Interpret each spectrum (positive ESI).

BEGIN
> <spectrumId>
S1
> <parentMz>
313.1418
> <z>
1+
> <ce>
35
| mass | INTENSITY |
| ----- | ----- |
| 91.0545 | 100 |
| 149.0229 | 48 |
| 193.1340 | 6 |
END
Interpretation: [M+H]+ of C19H20O4; probably Benzyl butyl phthalate, CCCCOC(=O)c1ccccc1C(=O)OCc1ccccc1 or a near isomer. Class: Benzene and substituted derivatives. Confidence 0.86. Retention time: 15.6 min.
Possible structures for C19H20O4 [M+H]+ (probability): 0.86 Benzyl butyl phthalate, CCCCOC(=O)c1ccccc1C(=O)OCc1ccccc1; 0.14 other
Assigned peaks: 149.0229 C8H5O3+; 91.0545 C7H7+

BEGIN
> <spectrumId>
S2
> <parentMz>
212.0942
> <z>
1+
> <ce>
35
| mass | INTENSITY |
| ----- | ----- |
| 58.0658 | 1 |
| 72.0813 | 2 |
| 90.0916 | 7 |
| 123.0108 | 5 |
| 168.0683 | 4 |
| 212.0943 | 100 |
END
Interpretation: The ion is C7H18NO4S+. Class: Organic sulfonic acids and derivatives. Confidence 1.00. Retention time: 15.8 min.
Possible structures for C7H17NO4S [M+H]+ (probability): 0.30 C[N+](C)(CCO)CCCS(=O)(=O)[O-]; 0.70 other
Assigned peaks: 212.0943 precursor; 168.0683 C5H14NO3S+; 123.0108 C3H7O3S+; 90.0916 C4H12NO+; 72.0813 C4H10N+; 58.0658 C3H8N+

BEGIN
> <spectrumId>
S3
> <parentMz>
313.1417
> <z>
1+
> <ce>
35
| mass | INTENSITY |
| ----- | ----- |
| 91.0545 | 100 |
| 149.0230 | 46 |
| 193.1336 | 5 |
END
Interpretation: [M+H]+ of C19H20O4; probably Benzyl butyl phthalate, CCCCOC(=O)c1ccccc1C(=O)OCc1ccccc1 or a near isomer. Class: Benzene and substituted derivatives. Confidence 0.86. Retention time: 16.1 min.
Possible structures for C19H20O4 [M+H]+ (probability): 0.86 Benzyl butyl phthalate, CCCCOC(=O)c1ccccc1C(=O)OCc1ccccc1; 0.14 other
Assigned peaks: 149.0230 C8H5O3+; 91.0545 C7H7+

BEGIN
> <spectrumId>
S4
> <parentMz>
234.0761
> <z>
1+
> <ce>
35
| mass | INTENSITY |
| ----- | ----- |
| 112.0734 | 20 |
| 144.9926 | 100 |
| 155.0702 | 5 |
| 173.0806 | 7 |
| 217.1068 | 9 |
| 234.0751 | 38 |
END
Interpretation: Tentatively C[N+](C)(CCO)CCCS(=O)(=O)[O-] (C7H17NO4S, [M+Na]+). Class: Organic sulfonic acids and derivatives. Confidence 0.59. Retention time: 15.8 min.
Possible structures for C7H17NO4S [M+Na]+ (probability): 0.59 C[N+](C)(CCO)CCCS(=O)(=O)[O-]; 0.41 other
Assigned peaks: 234.0751 precursor; 144.9926 C3H6NaO3S+; 112.0734 C4H11NNaO+

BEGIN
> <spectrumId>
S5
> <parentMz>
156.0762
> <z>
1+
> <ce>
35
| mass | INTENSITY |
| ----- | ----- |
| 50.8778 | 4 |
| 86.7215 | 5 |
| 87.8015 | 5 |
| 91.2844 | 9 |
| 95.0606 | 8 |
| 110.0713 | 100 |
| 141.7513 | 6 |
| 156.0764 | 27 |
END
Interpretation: histidine, NC(Cc1c[nH]cn1)C(=O)O; C6H9N3O2, [M+H]+. No standard was run. Class: Carboxylic acids and derivatives. Confidence 0.95. Retention time: 16.1 min.
Possible structures for C6H9N3O2 [M+H]+ (probability): 0.95 histidine, NC(Cc1c[nH]cn1)C(=O)O; 0.05 other
Assigned peaks: 156.0764 precursor; 110.0713 C5H8N3+ histidine immonium; 95.0606 C5H7N2+

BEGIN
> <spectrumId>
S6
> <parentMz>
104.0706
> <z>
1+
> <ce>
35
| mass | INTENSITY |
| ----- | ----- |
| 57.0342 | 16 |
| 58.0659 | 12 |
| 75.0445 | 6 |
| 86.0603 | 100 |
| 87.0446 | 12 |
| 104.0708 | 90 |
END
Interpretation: Tentatively 3-aminoisobutanoic acid, CC(CN)C(=O)O (C4H9NO2, [M+H]+). Confidence 0.62. Retention time: 15.9 min.
Possible structures for C4H9NO2 [M+H]+ (probability): 0.62 3-aminoisobutanoic acid, CC(CN)C(=O)O; 0.38 other
Assigned peaks: 104.0708 precursor; 87.0446 C4H7O2+; 86.0603 C4H8NO+; 75.0445 C3H7O2+; 58.0659 C3H8N+; 57.0342 C3H5O+

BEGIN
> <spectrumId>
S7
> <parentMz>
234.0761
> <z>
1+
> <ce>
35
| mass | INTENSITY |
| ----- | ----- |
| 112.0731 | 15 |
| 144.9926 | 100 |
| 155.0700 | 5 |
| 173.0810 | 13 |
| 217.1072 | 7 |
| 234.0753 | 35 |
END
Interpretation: Tentatively C[N+](C)(CCO)CCCS(=O)(=O)[O-] (C7H17NO4S, [M+Na]+). Class: Organic sulfonic acids and derivatives. Confidence 0.59. Retention time: 16.2 min.
Possible structures for C7H17NO4S [M+Na]+ (probability): 0.59 C[N+](C)(CCO)CCCS(=O)(=O)[O-]; 0.41 other
Assigned peaks: 234.0753 precursor; 144.9926 C3H6NaO3S+; 112.0731 C4H11NNaO+

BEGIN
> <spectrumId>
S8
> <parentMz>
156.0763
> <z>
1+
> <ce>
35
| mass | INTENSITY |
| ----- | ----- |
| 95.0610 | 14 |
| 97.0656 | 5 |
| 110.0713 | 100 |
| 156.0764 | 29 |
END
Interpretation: Ion C6H10N3O2+, likely [M+H]+ of C6H9N3O2; structure open. Confidence 0.77. Retention time: 15.7 min.
Possible structures for C6H9N3O2 [M+H]+ (probability): 0.33 histidine, NC(Cc1c[nH]cn1)C(=O)O; 0.07 3-Imidazolyl-alanine, NC(Cc1ncc[nH]1)C(=O)O; 0.03 Cc1ncc(N)n1CC(=O)O (in silico); 0.57 other
Assigned peaks: 156.0764 precursor; 110.0713 C5H8N3+; 95.0610 C5H7N2+

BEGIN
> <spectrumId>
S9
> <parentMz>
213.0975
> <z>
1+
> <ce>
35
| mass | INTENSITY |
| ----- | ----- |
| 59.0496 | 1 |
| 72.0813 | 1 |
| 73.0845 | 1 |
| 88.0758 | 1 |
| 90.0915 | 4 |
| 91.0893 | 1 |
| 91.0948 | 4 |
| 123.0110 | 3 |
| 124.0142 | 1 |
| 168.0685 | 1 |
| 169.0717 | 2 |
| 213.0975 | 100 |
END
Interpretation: The ion is C7H18NO4S+. Class: Organic sulfonic acids and derivatives. The selected precursor is its M+1 isotope peak. Confidence 0.98. Retention time: 15.9 min.

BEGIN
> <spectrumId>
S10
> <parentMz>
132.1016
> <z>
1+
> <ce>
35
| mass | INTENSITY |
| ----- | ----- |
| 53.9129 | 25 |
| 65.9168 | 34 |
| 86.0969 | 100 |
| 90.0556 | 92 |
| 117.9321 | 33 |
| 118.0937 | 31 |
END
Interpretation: Ion C6H14NO2+, likely [M+H]+ of C6H13NO2; structure open. Class: Carboxylic acids and derivatives. Confidence 0.85. The spectrum may be mixed. Retention time: 15.7 min.
Possible structures for C6H13NO2 [M+H]+ (probability): 0.11 2-[methyl(propan-2-yl)amino]acetic acid, CC(C)N(C)CC(=O)O; 0.06 2-(propan-2-ylamino)propanoic acid, CC(C)NC(C)C(=O)O; 0.05 Isoleucine, CCC(C)C(N)C(=O)O; 0.78 other
Assigned peaks: 90.0556 C3H8NO2+; 86.0969 C5H12N+

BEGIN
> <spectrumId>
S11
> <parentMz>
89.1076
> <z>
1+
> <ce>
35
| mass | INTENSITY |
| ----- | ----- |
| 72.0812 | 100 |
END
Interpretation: [M+H]+ of C4H12N2, probably Putrescine, NCCCCN. Class: Organonitrogen compounds. Confidence 0.90. Retention time: 16.0 min.
Possible structures for C4H12N2 [M+H]+ (probability): 0.90 Putrescine, NCCCCN; 0.10 other
Assigned peaks: 72.0812 C4H10N+

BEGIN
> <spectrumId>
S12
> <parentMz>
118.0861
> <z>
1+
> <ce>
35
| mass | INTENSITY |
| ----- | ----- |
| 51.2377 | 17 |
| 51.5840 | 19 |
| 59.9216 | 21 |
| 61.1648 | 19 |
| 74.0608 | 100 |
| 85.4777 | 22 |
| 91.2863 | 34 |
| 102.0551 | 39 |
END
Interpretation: The ion is C5H12NO2+. Confidence 0.99. Retention time: 15.9 min.
Assigned peaks: 102.0551 C4H8NO2+; 74.0608 C3H8NO+

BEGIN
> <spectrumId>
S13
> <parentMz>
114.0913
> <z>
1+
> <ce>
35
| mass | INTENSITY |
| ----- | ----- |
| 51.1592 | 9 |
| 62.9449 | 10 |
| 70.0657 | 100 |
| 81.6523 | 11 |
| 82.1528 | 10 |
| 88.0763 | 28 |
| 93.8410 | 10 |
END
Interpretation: Ion C6H12NO+, likely [M+H]+ of C6H11NO; structure open. Confidence 0.72. Retention time: 15.8 min.
Possible structures for C6H11NO [M+H]+ (probability): 0.26 2,4,5-trimethyl-2,5-dihydro-1,3-oxazole, CC1=NC(C)OC1C; 0.74 other
Assigned peaks: 88.0763 C4H10NO+; 70.0657 C4H8N+

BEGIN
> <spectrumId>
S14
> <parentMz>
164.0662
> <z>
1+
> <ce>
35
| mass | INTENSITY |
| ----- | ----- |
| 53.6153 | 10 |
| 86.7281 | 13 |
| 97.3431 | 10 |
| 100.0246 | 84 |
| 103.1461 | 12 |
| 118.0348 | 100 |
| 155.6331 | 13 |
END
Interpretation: Probably not a sample metabolite as such: magnesium adduct ion, MgC6H10N3O+. A better scan would help confirm this. Confidence 0.88. Retention time: 16.1 min.

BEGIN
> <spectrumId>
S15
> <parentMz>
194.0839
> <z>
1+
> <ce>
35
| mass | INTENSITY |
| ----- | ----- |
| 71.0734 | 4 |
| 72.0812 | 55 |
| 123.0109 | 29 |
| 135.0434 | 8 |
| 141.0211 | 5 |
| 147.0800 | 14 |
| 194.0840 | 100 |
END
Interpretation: Tentative composition C7H16NO3S+. Confidence 0.77. Retention time: 15.8 min.
Assigned peaks: 194.0840 precursor; 123.0109 C3H7O3S+; 72.0812 C4H10N+

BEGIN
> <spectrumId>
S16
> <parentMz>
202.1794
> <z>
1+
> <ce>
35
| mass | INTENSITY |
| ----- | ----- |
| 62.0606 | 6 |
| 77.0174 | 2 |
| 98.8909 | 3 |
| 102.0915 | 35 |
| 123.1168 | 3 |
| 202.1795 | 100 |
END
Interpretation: Tentatively 4-Hydroxy-1-(2-hydroxyethyl)-2,2,6,6-tetramethylpiperidine, CC1(C)CC(O)CC(C)(C)N1CCO (C11H23NO2, [M+H]+). Class: Piperidines. Confidence 0.65. Retention time: 15.8 min.
Possible structures for C11H23NO2 [M+H]+ (probability): 0.65 4-Hydroxy-1-(2-hydroxyethyl)-2,2,6,6-tetramethylpiperidine, CC1(C)CC(O)CC(C)(C)N1CCO; 0.35 other
Assigned peaks: 202.1795 precursor; 123.1168 C9H15+; 102.0915 C5H12NO+; 62.0606 C2H8NO+

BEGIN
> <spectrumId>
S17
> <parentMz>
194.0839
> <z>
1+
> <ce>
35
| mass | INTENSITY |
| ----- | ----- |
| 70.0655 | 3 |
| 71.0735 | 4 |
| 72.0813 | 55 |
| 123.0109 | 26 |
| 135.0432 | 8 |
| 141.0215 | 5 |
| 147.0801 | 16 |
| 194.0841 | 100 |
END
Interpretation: Tentative composition C7H16NO3S+. Confidence 0.77. Retention time: 16.2 min.
Assigned peaks: 194.0841 precursor; 123.0109 C3H7O3S+; 72.0813 C4H10N+; 70.0655 C4H8N+

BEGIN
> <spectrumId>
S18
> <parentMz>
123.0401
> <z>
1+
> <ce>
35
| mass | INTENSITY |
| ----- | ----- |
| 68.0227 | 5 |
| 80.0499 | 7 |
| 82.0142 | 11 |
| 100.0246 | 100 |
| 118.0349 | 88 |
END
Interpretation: Probably not a sample metabolite as such: magnesium adduct ion, MgC4H7N2O+. Confidence 0.90. Retention time: 16.1 min.

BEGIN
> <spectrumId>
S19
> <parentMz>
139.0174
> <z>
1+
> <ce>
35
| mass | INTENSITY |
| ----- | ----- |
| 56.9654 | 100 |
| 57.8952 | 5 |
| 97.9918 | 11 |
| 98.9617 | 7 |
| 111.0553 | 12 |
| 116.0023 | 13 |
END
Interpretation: Probably not a sample metabolite as such: calcium adduct ion, CaC4H7N2O+. A better scan would help confirm this. Confidence 0.90. Retention time: 16.0 min.

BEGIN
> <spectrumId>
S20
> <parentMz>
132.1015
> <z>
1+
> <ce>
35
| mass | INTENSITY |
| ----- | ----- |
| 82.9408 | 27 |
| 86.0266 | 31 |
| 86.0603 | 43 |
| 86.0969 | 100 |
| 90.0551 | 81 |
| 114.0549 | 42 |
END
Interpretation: Ion C6H14NO2+, likely [M+H]+ of C6H13NO2; structure open. Confidence 0.84. The spectrum may be mixed. Retention time: 16.2 min.
Possible structures for C6H13NO2 [M+H]+ (probability): 0.11 2-(propylamino)propanoic acid, CCCNC(C)C(=O)O; 0.89 other
Assigned peaks: 90.0551 C3H8NO2+; 86.0969 C5H12N+; 86.0603 C4H8NO+

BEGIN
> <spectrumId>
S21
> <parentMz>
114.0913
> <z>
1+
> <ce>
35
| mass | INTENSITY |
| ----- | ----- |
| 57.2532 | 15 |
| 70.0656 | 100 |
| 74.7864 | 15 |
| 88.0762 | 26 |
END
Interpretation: Ion C6H12NO+, likely [M+H]+ of C6H11NO; structure open. Confidence 0.86. Retention time: 16.2 min.
Possible structures for C6H13NO2 [M+H-H2O]+ (probability): 0.16 4-(2-Hydroxyethyl)morpholine, OCCN1CCOCC1; 0.84 other
Assigned peaks: 88.0762 C4H10NO+; 70.0656 C4H8N+

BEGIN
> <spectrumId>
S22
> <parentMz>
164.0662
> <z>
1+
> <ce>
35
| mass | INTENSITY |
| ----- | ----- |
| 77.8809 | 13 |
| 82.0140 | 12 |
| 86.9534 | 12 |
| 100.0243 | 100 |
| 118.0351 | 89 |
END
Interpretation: Probably not a sample metabolite as such: magnesium adduct ion, MgC6H10N3O+. Confidence 0.90. Retention time: 15.6 min.

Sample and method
Source: Mus musculus
Acquired on: Thermo Q Exactive Orbitrap
Time: embryonic day 15
Health: normal pregnancy (euglycemic)
Material: fetal brain
Genotype: wild type dam
Treatment: 13C-glucose infusion of dam for 3 hours
Sample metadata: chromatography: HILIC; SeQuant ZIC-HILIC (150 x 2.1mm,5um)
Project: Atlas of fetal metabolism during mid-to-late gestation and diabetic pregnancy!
